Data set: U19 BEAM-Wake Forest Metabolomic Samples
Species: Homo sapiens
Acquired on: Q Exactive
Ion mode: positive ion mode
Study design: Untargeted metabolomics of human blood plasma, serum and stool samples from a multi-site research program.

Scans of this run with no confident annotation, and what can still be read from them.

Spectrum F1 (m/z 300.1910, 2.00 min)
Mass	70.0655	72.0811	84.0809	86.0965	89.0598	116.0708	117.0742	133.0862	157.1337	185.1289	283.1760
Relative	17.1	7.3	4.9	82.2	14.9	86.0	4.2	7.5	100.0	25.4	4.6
Tentatively Ala-Ile-Pro, CCC(C)C(NC(=O)C(C)N)C(=O)N1CCCC1C(=O)O or a related isomer (C14H25N3O4, [M+H]+). Class: Carboxylic acids and derivatives.
Chance of each structure for C14H25N3O4 [M+H]+: 0.31 Ala-Ile-Pro, CCC(C)C(NC(=O)C(C)N)C(=O)N1CCCC1C(=O)O; 0.04 Ala-Leu-Pro, CC(C)CC(NC(=O)C(C)N)C(=O)N1CCCC1C(=O)O; 0.03 Leu-Ala-Pro, CC(C)CC(N)C(=O)NC(C)C(=O)N1CCCC1C(=O)O; 0.62 something else
Peaks: 70.0655 = C4H8N+; 72.0811 = C4H10N+; 84.0809 = C5H10N+; 86.0965 = C5H12N+; 116.0708 = C5H10NO2+; 157.1337 = C8H17N2O+; 185.1289 = C9H17N2O2+

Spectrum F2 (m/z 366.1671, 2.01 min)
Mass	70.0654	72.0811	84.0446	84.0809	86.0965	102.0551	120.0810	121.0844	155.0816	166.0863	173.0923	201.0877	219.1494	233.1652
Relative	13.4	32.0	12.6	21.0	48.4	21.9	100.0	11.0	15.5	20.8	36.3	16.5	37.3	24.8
Tentatively Glu-Ala-Phe, CC(NC(=O)C(N)CCC(=O)O)C(=O)NC(Cc1ccccc1)C(=O)O or a related isomer (C17H23N3O6, [M+H]+).
Chance of each structure for C17H23N3O6 [M+H]+: 0.42 Glu-Ala-Phe, CC(NC(=O)C(N)CCC(=O)O)C(=O)NC(Cc1ccccc1)C(=O)O; 0.58 something else
Peaks: 70.0654 = C4H8N+; 72.0811 = C4H10N+; 84.0446 = C4H6NO+; 84.0809 = C5H10N+; 86.0965 = C5H12N+; 102.0551 = C4H8NO2+; 120.0810 = C8H10N+; 155.0816 = C7H11N2O2+; 166.0863 = C9H12NO2+; 173.0923 = C7H13N2O3+; 201.0877 = C8H13N2O4+; 219.1494 = C13H19N2O+; 233.1652 = C14H21N2O+

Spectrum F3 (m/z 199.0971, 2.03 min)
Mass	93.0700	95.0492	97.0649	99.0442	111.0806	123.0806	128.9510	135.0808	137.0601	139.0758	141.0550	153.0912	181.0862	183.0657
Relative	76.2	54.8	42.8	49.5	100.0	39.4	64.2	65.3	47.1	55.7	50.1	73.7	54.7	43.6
Neutral losses: H2O to 181.0862, CH2O2 to 153.0912, C2H4O2 to 139.0758, CH2O2 + H2O to 135.0808. By mass alone: 153.0912 C9H13O2+, 141.0550 C7H9O3+, 139.0758 C8H11O2+, 137.0601 C8H9O2+, 135.0808 C9H11O+, 123.0806 C8H11O+, 111.0806 C7H11O+, 99.0442 C5H7O2+, 97.0649 C6H9O+, 95.0492 C6H7O+, 93.0700 C7H9+. No formula scored well. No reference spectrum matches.

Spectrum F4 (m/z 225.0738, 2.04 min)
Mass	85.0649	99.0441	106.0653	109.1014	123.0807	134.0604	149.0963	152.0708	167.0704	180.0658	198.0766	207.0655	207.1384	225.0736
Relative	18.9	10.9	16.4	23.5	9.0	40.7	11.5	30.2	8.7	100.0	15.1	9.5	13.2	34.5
Tentative composition C9H14NaO5+. Some main peaks are unassigned, so the spectrum may be mixed.

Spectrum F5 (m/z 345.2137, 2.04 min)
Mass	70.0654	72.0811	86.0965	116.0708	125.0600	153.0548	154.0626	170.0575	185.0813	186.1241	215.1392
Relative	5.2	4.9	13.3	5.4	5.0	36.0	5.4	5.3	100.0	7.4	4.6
C15H29N4O5+; most likely C15H28N4O5 as [M+H]+. No structure assigned. A better scan would help confirm this.
Peaks: 70.0654 = C4H8N+; 72.0811 = C4H10N+; 86.0965 = C5H12N+; 116.0708 = C5H10NO2+; 125.0600 = C7H9O2+; 153.0548 = C8H9O3+; 185.0813 = C9H13O4+; 186.1241 = C8H16N3O2+; 215.1392 = C10H19N2O3+

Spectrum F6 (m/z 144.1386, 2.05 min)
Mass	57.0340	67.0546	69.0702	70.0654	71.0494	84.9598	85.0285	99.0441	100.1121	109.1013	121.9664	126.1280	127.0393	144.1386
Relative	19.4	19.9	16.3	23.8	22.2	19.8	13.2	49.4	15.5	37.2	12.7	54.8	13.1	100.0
C8H18NO+; most likely C8H17NO as [M+H]+. No structure assigned.
Peaks: 57.0340 = C3H5O+ (C5H13N lost); 67.0546 = C5H7+ (C3H11NO lost); 69.0702 = C5H9+ (C3H9NO lost); 70.0654 = C4H8N+ (C4H10O lost); 71.0494 = C4H7O+ (C4H11N lost); 100.1121 = C6H14N+ (C2H4O lost); 109.1013 = C8H13+ (H2O + NH3 lost); 126.1280 = C8H16N+ (H2O lost); 144.1386 = precursor

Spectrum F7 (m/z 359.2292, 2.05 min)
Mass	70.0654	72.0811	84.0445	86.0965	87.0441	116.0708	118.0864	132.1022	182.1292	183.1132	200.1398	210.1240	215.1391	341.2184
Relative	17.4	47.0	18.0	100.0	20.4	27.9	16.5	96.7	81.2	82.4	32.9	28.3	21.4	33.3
Tentatively Gln-Val-Leu, CC(C)CC(NC(=O)C(NC(=O)C(N)CCC(N)=O)C(C)C)C(=O)O or a related isomer (C16H30N4O5, [M+H]+).
Chance of each structure for C16H30N4O5 [M+H]+: 0.33 Gln-Val-Leu, CC(C)CC(NC(=O)C(NC(=O)C(N)CCC(N)=O)C(C)C)C(=O)O; 0.12 Gln-Val-Ile, CCC(C)C(NC(=O)C(NC(=O)C(N)CCC(N)=O)C(C)C)C(=O)O; 0.55 something else
Peaks: 70.0654 = C4H8N+; 72.0811 = C4H10N+; 84.0445 = C4H6NO+; 86.0965 = C5H12N+; 87.0441 = C4H7O2+; 116.0708 = C5H10NO2+; 118.0864 = C5H12NO2+; 132.1022 = C6H14NO2+; 182.1292 = C9H16N3O+; 183.1132 = C9H15N2O2+; 200.1398 = C9H18N3O2+; 210.1240 = C10H16N3O2+; 215.1391 = C10H19N2O3+; 341.2184 = C16H29N4O4+ (H2O lost)

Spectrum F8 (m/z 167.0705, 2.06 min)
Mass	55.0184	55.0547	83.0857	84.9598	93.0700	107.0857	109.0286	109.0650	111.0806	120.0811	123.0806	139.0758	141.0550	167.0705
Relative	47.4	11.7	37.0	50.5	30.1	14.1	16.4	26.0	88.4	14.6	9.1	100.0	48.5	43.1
Neutral losses: CO to 139.0758, C2H2O3 to 93.0700. By mass alone: 141.0550 C7H9O3+, 139.0758 C8H11O2+, 123.0806 C8H11O+, 111.0806 C7H11O+, 109.0650 C7H9O+, 109.0286 C6H5O2+, 107.0857 C8H11+, 93.0700 C7H9+, 55.0547 C4H7+, 55.0184 C3H3O+. No formula scored well. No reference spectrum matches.

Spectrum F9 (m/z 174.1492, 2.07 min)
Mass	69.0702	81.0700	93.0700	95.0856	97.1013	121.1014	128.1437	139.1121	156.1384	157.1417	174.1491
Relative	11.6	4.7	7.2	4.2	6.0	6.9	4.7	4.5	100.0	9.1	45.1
Tentatively 9-aminononanoic acid, NCCCCCCCCC(=O)O (C9H19NO2, [M+H]+).
Chance of each structure for C9H19NO2 [M+H]+: 0.67 9-aminononanoic acid, NCCCCCCCCC(=O)O; 0.33 something else
Peaks: 69.0702 = C5H9+; 81.0700 = C6H9+ (C3H11NO2 lost); 93.0700 = C7H9+ (C2H11NO2 lost); 95.0856 = C7H11+ (C2H9NO2 lost); 97.1013 = C7H13+ (C2H7NO2 lost); 121.1014 = C9H13+ (2 H2O + NH3 lost); 128.1437 = C8H18N+ (CH2O2 lost); 139.1121 = C9H15O+ (H2O + NH3 lost); 156.1384 = C9H18NO+ (H2O lost); 174.1491 = precursor

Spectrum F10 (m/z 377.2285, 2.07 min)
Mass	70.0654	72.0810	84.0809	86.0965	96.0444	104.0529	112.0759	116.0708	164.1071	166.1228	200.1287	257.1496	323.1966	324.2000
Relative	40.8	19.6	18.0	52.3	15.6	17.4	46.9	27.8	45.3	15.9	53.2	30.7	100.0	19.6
C17H33N2O7+; most likely C17H32N2O7 as [M+H]+. No structure assigned.
Peaks: 70.0654 = C4H8N+; 72.0810 = C4H10N+; 84.0809 = C5H10N+; 86.0965 = C5H12N+; 96.0444 = C5H6NO+; 112.0759 = C6H10NO+; 116.0708 = C5H10NO2+; 164.1071 = C10H14NO+; 166.1228 = C10H16NO+; 200.1287 = C10H18NO3+; 257.1496 = C12H21N2O4+; 323.1966 = C17H27N2O4+ (3 H2O lost)

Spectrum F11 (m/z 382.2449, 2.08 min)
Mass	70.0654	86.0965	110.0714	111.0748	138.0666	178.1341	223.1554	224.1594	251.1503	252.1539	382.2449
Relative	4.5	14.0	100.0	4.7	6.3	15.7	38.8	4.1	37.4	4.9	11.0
Tentatively CCC(C)C(N)C(=O)NC(Cc1cnc[nH]1)C(=O)NC(CC(C)C)C(=O)O or a related isomer (C18H31N5O4, [M+H]+). Class: Polypeptides.
Chance of each structure for C18H31N5O4 [M+H]+: 0.15 CC(C)CC(N)C(=O)NC(Cc1cnc[nH]1)C(=O)NC(CC(C)C)C(=O)O; 0.09 CCC(C)C(NC(=O)C(Cc1cnc[nH]1)NC(=O)C(N)CC(C)C)C(=O)O; 0.05 CCC(C)C(N)C(=O)NC(Cc1cnc[nH]1)C(=O)NC(CC(C)C)C(=O)O; 0.04 CCC(C)C(N)C(=O)NC(Cc1cnc[nH]1)C(=O)NC(C(=O)O)C(C)CC; 0.67 something else
Peaks: 70.0654 = C4H8N+; 86.0965 = C5H12N+; 110.0714 = C5H8N3+; 138.0666 = C6H8N3O+; 178.1341 = C10H16N3+; 223.1554 = C11H19N4O+; 251.1503 = C12H19N4O2+; 382.2449 = precursor

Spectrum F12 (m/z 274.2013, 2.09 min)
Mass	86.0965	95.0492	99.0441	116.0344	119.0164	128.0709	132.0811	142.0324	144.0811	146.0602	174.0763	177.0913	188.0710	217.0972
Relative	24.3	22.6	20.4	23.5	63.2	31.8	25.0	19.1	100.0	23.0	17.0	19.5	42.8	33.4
Tentative composition C14H28NO4+. A better scan would help confirm this.

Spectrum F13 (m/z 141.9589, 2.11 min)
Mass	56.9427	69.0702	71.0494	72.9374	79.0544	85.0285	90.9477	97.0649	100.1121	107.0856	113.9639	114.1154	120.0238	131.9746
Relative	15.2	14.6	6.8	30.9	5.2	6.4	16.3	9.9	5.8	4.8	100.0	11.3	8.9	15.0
Likely inorganic or metal-containing ion.

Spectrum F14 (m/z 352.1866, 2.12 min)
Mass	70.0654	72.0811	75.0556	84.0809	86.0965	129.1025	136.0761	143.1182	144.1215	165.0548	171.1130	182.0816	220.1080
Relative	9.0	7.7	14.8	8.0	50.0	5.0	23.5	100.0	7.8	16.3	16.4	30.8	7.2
Tentatively Gly-Ile-Tyr, CCC(C)C(NC(=O)CN)C(=O)NC(Cc1ccc(O)cc1)C(=O)O or a related isomer (C17H25N3O5, [M+H]+).
Chance of each structure for C17H25N3O5 [M+H]+: 0.07 Gly-Leu-Tyr, CC(C)CC(NC(=O)CN)C(=O)NC(Cc1ccc(O)cc1)C(=O)O; 0.06 Gly-Ile-Tyr, CCC(C)C(NC(=O)CN)C(=O)NC(Cc1ccc(O)cc1)C(=O)O; 0.06 Ile-Gly-Tyr, CCC(C)C(N)C(=O)NCC(=O)NC(Cc1ccc(O)cc1)C(=O)O; 0.05 Leu-Gly-Tyr, CC(C)CC(N)C(=O)NCC(=O)NC(Cc1ccc(O)cc1)C(=O)O; 0.76 something else
Peaks: 70.0654 = C4H8N+; 72.0811 = C4H10N+; 75.0556 = C2H7N2O+; 84.0809 = C5H10N+; 86.0965 = C5H12N+; 129.1025 = C6H13N2O+; 136.0761 = C8H10NO+; 143.1182 = C7H15N2O+; 165.0548 = C9H9O3+; 171.1130 = C8H15N2O2+; 182.0816 = C9H12NO3+; 220.1080 = C11H14N3O2+

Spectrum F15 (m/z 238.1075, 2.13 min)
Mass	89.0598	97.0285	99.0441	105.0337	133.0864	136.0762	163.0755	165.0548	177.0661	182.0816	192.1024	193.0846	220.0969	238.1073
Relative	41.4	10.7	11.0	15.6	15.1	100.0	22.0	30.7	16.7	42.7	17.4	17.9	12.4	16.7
Likely 3-(4-hydroxyphenyl)-2-(propanoylamino)propanoic acid, CCC(=O)NC(Cc1ccc(O)cc1)C(=O)O (C12H15NO4, [M+H]+). Class: Carboxylic acids and derivatives.
Chance of each structure for C12H15NO4 [M+H]+: 0.75 3-(4-hydroxyphenyl)-2-(propanoylamino)propanoic acid, CCC(=O)NC(Cc1ccc(O)cc1)C(=O)O; 0.04 [2-(4-hydroxyphenyl)-1-(propanoylamino)ethyl] formate, CCC(=O)NC(Cc1ccc(O)cc1)OC=O; 0.21 something else
Peaks: 89.0598 = C4H9O2+; 97.0285 = C5H5O2+; 99.0441 = C5H7O2+; 105.0337 = C7H5O+; 133.0864 = C6H13O3+; 136.0762 = C8H10NO+ tyrosine immonium; 163.0755 = C10H11O2+ (C2H5NO2 lost); 165.0548 = C9H9O3+ (*C(Cc1ccc(O)cc1)C(=O)O); 182.0816 = C9H12NO3+ (*NC(Cc1ccc(O)cc1)C(=O)O); 192.1024 = C11H14NO2+ (CH2O2 lost); 220.0969 = C12H14NO3+ (H2O lost); 238.1073 = precursor

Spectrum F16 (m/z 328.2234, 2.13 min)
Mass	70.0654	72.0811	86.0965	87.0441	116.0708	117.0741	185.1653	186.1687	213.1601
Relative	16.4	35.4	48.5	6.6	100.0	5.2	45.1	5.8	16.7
Tentatively Leu-Val-Pro, CC(C)CC(N)C(=O)NC(C(=O)N1CCCC1C(=O)O)C(C)C or a related isomer (C16H29N3O4, [M+H]+). Class: Carboxylic acids and derivatives.
Chance of each structure for C16H29N3O4 [M+H]+: 0.10 Ile-Val-Pro, CCC(C)C(N)C(=O)NC(C(=O)N1CCCC1C(=O)O)C(C)C; 0.08 Val-Ile-Pro, CCC(C)C(NC(=O)C(N)C(C)C)C(=O)N1CCCC1C(=O)O; 0.06 Leu-Val-Pro, CC(C)CC(N)C(=O)NC(C(=O)N1CCCC1C(=O)O)C(C)C; 0.04 Val-Leu-Pro, CC(C)CC(NC(=O)C(N)C(C)C)C(=O)N1CCCC1C(=O)O; 0.72 something else
Peaks: 70.0654 = C4H8N+; 72.0811 = C4H10N+; 86.0965 = C5H12N+; 87.0441 = C4H7O2+; 116.0708 = C5H10NO2+; 185.1653 = C10H21N2O+; 213.1601 = C11H21N2O2+

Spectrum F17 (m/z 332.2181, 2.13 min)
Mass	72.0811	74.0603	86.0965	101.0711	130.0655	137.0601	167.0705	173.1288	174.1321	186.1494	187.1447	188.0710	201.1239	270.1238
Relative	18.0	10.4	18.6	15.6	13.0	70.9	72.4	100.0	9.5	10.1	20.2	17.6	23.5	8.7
C15H30N3O5+; most likely C15H29N3O5 as [M+H]+. No structure assigned.
Chance of each structure for C15H29N3O5 [M+H]+: 0.16 Thr-Val-Leu, CC(C)CC(NC(=O)C(NC(=O)C(N)C(C)O)C(C)C)C(=O)O; 0.09 Thr-Val-Ile, CCC(C)C(NC(=O)C(NC(=O)C(N)C(C)O)C(C)C)C(=O)O; 0.75 something else
Peaks: 72.0811 = C4H10N+; 74.0603 = C3H8NO+; 86.0965 = C5H12N+; 101.0711 = C4H9N2O+; 130.0655 = C9H8N+; 137.0601 = C8H9O2+; 167.0705 = C9H11O3+; 173.1288 = C8H17N2O2+; 186.1494 = C10H20NO2+; 187.1447 = C9H19N2O2+; 201.1239 = C9H17N2O3+

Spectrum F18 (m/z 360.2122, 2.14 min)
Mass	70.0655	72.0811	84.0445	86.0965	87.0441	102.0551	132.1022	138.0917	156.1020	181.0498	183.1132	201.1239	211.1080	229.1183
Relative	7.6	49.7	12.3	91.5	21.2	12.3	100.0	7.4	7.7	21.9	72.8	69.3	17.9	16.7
C16H30N3O6+; most likely C16H29N3O6 as [M+H]+. No structure assigned.
Chance of each structure for C16H29N3O6 [M+H]+: 0.09 Glu-Val-Leu, CC(C)CC(NC(=O)C(NC(=O)C(N)CCC(=O)O)C(C)C)C(=O)O; 0.03 Glu-Val-Ile, CCC(C)C(NC(=O)C(NC(=O)C(N)CCC(=O)O)C(C)C)C(=O)O; 0.88 something else
Peaks: 70.0655 = C4H8N+; 72.0811 = C4H10N+; 84.0445 = C4H6NO+; 86.0965 = C5H12N+; 87.0441 = C4H7O2+; 102.0551 = C4H8NO2+; 132.1022 = C6H14NO2+; 138.0917 = C8H12NO+; 156.1020 = C8H14NO2+; 181.0498 = C9H9O4+; 183.1132 = C9H15N2O2+; 201.1239 = C9H17N2O3+; 211.1080 = C10H15N2O3+; 229.1183 = C10H17N2O4+

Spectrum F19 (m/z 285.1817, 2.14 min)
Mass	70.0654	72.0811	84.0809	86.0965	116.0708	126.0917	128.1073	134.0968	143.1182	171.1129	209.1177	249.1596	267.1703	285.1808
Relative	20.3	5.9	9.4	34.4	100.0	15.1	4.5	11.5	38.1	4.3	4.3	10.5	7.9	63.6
Tentative composition C14H25N2O4+.
Peaks: 70.0654 = C4H8N+; 72.0811 = C4H10N+; 84.0809 = C5H10N+; 86.0965 = C5H12N+; 116.0708 = C5H10NO2+; 126.0917 = C7H12NO+; 128.1073 = C7H14NO+; 134.0968 = C9H12N+; 143.1182 = C7H15N2O+; 171.1129 = C8H15N2O2+; 209.1177 = C12H17O3+ (C2H8N2O lost); 249.1596 = C14H21N2O2+ (2 H2O lost); 267.1703 = C14H23N2O3+ (H2O lost); 285.1808 = precursor

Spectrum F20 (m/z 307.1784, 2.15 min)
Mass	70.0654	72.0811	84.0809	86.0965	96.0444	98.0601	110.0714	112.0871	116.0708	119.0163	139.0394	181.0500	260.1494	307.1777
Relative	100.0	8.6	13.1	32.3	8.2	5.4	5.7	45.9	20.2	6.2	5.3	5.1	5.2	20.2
By mass alone: 116.0708 C5H10NO2+, 112.0871 C5H10N3+, 110.0714 C5H8N3+, 98.0601 C5H8NO+, 96.0444 C5H6NO+, 86.0965 C5H12N+, 84.0809 C5H10N+, 72.0811 C4H10N+, 70.0654 C4H8N+. Often a marker: 86.0965 (leucine or isoleucine immonium), 70.0654 (proline immonium); isomers are possible. No formula scored well. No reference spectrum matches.

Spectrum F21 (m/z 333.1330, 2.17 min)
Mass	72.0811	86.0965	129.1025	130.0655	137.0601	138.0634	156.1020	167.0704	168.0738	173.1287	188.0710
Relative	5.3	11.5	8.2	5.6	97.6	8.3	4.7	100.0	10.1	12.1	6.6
Possibly a dimer of the ion at 167.0704. By mass alone: 173.1287 C8H17N2O2+, 137.0601 C8H9O2+, 130.0655 C9H8N+, 129.1025 C6H13N2O+, 86.0965 C5H12N+, 72.0811 C4H10N+. No formula scored well. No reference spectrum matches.

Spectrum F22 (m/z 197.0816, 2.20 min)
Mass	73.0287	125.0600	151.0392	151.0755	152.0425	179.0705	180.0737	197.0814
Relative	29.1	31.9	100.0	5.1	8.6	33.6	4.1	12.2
Tentatively beta-Hydroxypropiovanillone, COc1cc(C(=O)CCO)ccc1O (C10H12O4, [M+H]+). Class: Organooxygen compounds.
Chance of each structure for C10H12O4 [M+H]+: 0.57 beta-Hydroxypropiovanillone, COc1cc(C(=O)CCO)ccc1O; 0.03 3-hydroxy-1-(3-hydroxy-4-methoxyphenyl)propan-1-one, COc1ccc(C(=O)CCO)cc1O; 0.40 something else
Peaks: 73.0287 = C3H5O2+; 125.0600 = C7H9O2+ (C3H4O2 lost); 151.0392 = C8H7O3+ (C2H6O lost); 151.0755 = C9H11O2+ (CH2O2 lost); 179.0705 = C10H11O3+ (H2O lost); 197.0814 = precursor

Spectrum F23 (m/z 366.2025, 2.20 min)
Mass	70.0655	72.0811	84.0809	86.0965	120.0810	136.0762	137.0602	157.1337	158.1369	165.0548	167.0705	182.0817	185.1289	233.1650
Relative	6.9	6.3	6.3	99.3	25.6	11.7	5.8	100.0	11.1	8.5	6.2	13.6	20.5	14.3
Tentatively Ala-Ile-Tyr, CCC(C)C(NC(=O)C(C)N)C(=O)NC(Cc1ccc(O)cc1)C(=O)O or a related isomer (C18H27N3O5, [M+H]+). Class: Polypeptides.
Chance of each structure for C18H27N3O5 [M+H]+: 0.17 Ile-Ala-Tyr, CCC(C)C(N)C(=O)NC(C)C(=O)NC(Cc1ccc(O)cc1)C(=O)O; 0.10 Ala-Ile-Tyr, CCC(C)C(NC(=O)C(C)N)C(=O)NC(Cc1ccc(O)cc1)C(=O)O; 0.06 Leu-Ala-Tyr, CC(C)CC(N)C(=O)NC(C)C(=O)NC(Cc1ccc(O)cc1)C(=O)O; 0.67 something else
Peaks: 70.0655 = C4H8N+; 72.0811 = C4H10N+; 84.0809 = C5H10N+; 86.0965 = C5H12N+; 120.0810 = C8H10N+; 136.0762 = C8H10NO+; 137.0602 = C8H9O2+; 157.1337 = C8H17N2O+; 165.0548 = C9H9O3+; 167.0705 = C9H11O3+; 182.0817 = C9H12NO3+; 185.1289 = C9H17N2O2+; 233.1650 = C14H21N2O+

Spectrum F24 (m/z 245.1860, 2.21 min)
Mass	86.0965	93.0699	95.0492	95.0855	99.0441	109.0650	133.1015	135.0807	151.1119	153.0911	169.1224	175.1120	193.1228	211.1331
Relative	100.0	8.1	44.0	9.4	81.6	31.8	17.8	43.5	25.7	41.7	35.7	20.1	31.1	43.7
Tentatively Leucylleucine, CC(C)CC(N)C(=O)NC(CC(C)C)C(=O)O or a related isomer (C12H24N2O3, [M+H]+). Class: Carboxylic acids and derivatives.
Chance of each structure for C12H24N2O3 [M+H]+: 0.06 H-Leu-Ile-OH, CCC(C)C(NC(=O)C(N)CC(C)C)C(=O)O; 0.05 Leucylleucine, CC(C)CC(N)C(=O)NC(CC(C)C)C(=O)O; 0.89 something else
Peaks: 86.0965 = C5H12N+; 93.0699 = C7H9+; 95.0492 = C6H7O+; 95.0855 = C7H11+; 99.0441 = C5H7O2+; 109.0650 = C7H9O+; 133.1015 = C10H13+; 135.0807 = C9H11O+; 151.1119 = C10H15O+ (C2H10N2O2 lost); 153.0911 = C9H13O2+ (C3H12N2O lost); 169.1224 = C10H17O2+ (C2H8N2O lost)

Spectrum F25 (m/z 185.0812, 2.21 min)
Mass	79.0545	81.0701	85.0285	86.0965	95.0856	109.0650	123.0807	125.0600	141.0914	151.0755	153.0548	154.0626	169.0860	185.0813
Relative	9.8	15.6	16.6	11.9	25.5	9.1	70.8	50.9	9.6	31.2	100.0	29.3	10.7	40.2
Neutral losses: CH4O to 153.0548, C2H4O2 to 125.0600. By mass alone: 153.0548 C8H9O3+, 151.0755 C9H11O2+, 141.0914 C8H13O2+, 125.0600 C7H9O2+, 123.0807 C8H11O+, 109.0650 C7H9O+, 95.0856 C7H11+, 85.0285 C4H5O2+, 81.0701 C6H9+, 79.0545 C6H7+. No formula scored well. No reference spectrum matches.

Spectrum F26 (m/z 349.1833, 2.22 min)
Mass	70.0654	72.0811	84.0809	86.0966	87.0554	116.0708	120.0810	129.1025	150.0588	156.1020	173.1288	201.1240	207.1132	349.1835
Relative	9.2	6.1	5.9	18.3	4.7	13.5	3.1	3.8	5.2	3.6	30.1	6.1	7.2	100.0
By mass alone: 173.1288 C8H17N2O2+, 156.1020 C8H14NO2+, 129.1025 C6H13N2O+, 120.0810 C8H10N+, 116.0708 C5H10NO2+, 87.0554 C3H7N2O+, 86.0966 C5H12N+, 84.0809 C5H10N+, 72.0811 C4H10N+, 70.0654 C4H8N+. Often a marker: 86.0966 (leucine or isoleucine immonium), 84.0809 (lysine or pipecolate immonium), 70.0654 (proline immonium); isomers are possible. Candidate ion formulas, none certain: C12H25N6O6+ (86% of fragment height). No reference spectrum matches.

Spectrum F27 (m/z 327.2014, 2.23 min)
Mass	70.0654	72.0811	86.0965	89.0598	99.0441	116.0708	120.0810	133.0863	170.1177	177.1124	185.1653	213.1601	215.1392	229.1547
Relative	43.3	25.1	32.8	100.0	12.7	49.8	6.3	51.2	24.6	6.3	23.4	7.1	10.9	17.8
By mass alone: 170.1177 C9H16NO2+, 133.0863 C6H13O3+, 120.0810 C8H10N+, 116.0708 C5H10NO2+, 99.0441 C5H7O2+, 89.0598 C4H9O2+, 86.0965 C5H12N+, 72.0811 C4H10N+, 70.0654 C4H8N+. Often a marker: 133.0863 (polyethylene glycol unit), 89.0598 (polyethylene glycol unit), 86.0965 (leucine or isoleucine immonium); isomers are possible. No formula scored well. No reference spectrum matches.

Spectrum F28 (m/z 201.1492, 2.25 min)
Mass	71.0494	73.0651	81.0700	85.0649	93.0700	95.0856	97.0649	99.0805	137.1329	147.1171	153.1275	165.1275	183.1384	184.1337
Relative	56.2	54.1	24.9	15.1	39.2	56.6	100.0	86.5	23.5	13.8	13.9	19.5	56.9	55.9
C11H21O3+; most likely C11H20O3 as [M+H]+. No structure assigned.
Peaks: 71.0494 = C4H7O+; 73.0651 = C4H9O+; 81.0700 = C6H9+; 85.0649 = C5H9O+; 93.0700 = C7H9+; 95.0856 = C7H11+; 97.0649 = C6H9O+; 99.0805 = C6H11O+; 137.1329 = C10H17+ (CH2O2 + H2O lost); 147.1171 = C11H15+ (3 H2O lost); 153.1275 = C10H17O+ (CH4O2 lost); 165.1275 = C11H17O+ (2 H2O lost); 183.1384 = C11H19O2+ (H2O lost)

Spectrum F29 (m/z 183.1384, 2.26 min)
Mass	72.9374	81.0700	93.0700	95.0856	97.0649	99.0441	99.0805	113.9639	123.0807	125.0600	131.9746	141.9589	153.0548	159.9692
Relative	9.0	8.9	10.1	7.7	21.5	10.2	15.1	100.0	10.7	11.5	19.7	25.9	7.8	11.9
The ion is C11H19O2+. A better scan would help confirm this. Some main peaks are unassigned, so the spectrum may be mixed.
